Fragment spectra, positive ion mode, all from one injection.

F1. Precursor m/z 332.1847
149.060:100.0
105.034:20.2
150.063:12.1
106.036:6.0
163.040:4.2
Ion formula probably C19H26NO4+. Class: Benzene and substituted derivatives. Estimated probability 0.76. Elutes at 0.9 min.
Assigned peaks: 105.034 C7H5O+; 149.060 C9H9O2+ (C10H17NO2 lost); 163.040 C9H7O3+ (C10H19NO lost)

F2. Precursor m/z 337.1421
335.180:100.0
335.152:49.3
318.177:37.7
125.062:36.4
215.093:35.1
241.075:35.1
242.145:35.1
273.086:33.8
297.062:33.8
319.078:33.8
Ion formula probably C19H22NaO4+. This ion alone may not settle the call. Elutes at 3.1 min.

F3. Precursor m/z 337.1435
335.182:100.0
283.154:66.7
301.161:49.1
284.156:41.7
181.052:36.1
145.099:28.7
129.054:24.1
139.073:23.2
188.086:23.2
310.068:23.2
Ion formula probably C19H22NaO4+. This ion alone may not settle the call. Elutes at 3.1 min.

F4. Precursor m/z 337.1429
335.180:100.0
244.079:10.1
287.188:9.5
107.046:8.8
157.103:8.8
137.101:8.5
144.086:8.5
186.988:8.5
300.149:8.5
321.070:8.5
Ion formula probably C19H22NaO4+. This ion alone may not settle the call. Elutes at 3.3 min.

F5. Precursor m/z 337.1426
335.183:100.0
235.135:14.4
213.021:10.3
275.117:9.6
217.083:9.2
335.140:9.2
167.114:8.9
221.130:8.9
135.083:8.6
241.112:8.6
Ion formula probably C19H22NaO4+. This ion alone may not settle the call. Elutes at 3.5 min.

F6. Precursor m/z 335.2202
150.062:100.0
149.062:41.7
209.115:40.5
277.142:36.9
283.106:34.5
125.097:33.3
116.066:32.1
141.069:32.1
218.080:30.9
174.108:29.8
Ion formula probably C20H31O4+. A better scan would help confirm this. Elutes at 3.7 min.

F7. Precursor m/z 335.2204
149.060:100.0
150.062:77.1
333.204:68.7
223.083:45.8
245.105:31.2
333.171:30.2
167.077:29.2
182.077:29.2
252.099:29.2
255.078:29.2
Ion formula probably C20H31O4+. A better scan would help confirm this. Some main peaks are unassigned, so the spectrum may be mixed. Elutes at 3.8 min.

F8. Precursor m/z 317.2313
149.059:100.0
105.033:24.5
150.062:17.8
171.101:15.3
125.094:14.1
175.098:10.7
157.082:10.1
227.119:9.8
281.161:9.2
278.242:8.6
Ion formula probably C17H33O5+. The call may need more than this one scan. Estimated probability 0.54. Elutes at 4.4 min.
Assigned peaks: 105.033 C7H5O+; 125.094 C8H13O+ (C9H20O4 lost); 149.059 C9H9O2+ (C8H24O3 lost); 171.101 C9H15O3+ (C8H18O2 lost)

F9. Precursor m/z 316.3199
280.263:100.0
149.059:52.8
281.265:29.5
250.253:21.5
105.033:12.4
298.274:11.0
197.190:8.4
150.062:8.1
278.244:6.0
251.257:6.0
Ion formula probably C19H42NO2+. A better scan would help confirm this. Some main peaks are unassigned, so the spectrum may be mixed. Elutes at 4.7 min.

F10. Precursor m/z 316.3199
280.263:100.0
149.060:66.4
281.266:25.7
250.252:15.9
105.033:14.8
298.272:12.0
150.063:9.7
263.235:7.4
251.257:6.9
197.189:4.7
Ion formula probably C19H42NO2+. A better scan would help confirm this. Some main peaks are unassigned, so the spectrum may be mixed. Elutes at 4.7 min.

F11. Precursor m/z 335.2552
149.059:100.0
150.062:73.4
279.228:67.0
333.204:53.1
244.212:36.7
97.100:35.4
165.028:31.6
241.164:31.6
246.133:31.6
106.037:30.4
Ion formula probably C19H36NaO3+. This ion alone may not settle the call. Elutes at 4.8 min.

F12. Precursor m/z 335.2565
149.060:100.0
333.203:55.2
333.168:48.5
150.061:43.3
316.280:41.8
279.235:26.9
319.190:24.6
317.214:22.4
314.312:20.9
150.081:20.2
Ion formula probably C19H36NaO3+. This ion alone may not settle the call. Elutes at 4.8 min.

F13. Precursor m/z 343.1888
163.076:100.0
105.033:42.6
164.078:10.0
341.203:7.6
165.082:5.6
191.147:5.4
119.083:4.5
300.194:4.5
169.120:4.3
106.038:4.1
Ion formula probably C21H27O4+. A better scan would help confirm this. Estimated probability 0.64. Elutes at 5.9 min.
Assigned peaks: 105.033 C7H5O+; 163.076 C10H11O2+ (C11H16O2 lost); 169.120 C10H17O2+ (C11H10O2 lost)

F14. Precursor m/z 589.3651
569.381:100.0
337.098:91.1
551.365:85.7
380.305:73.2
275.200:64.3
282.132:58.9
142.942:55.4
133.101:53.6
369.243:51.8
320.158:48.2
Ion formula probably C27H57O11S+. This ion alone may not settle the call. Elutes at 7.0 min.

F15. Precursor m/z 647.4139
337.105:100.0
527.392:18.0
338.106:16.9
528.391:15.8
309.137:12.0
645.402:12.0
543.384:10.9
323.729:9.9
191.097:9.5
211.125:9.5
Ion formula probably C32H64KO10+. This ion alone may not settle the call. Elutes at 7.6 min.

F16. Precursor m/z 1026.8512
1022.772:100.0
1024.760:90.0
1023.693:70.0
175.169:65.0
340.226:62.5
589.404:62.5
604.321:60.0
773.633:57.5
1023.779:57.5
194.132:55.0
Ion formula probably C67H112NO6+. Elutes at 8.4 min.

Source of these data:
Source: Homo sapiens
Acquired on: maXis
Study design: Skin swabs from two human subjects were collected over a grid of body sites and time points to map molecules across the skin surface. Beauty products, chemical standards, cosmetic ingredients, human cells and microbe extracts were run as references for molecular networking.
Material: skin swab
Project: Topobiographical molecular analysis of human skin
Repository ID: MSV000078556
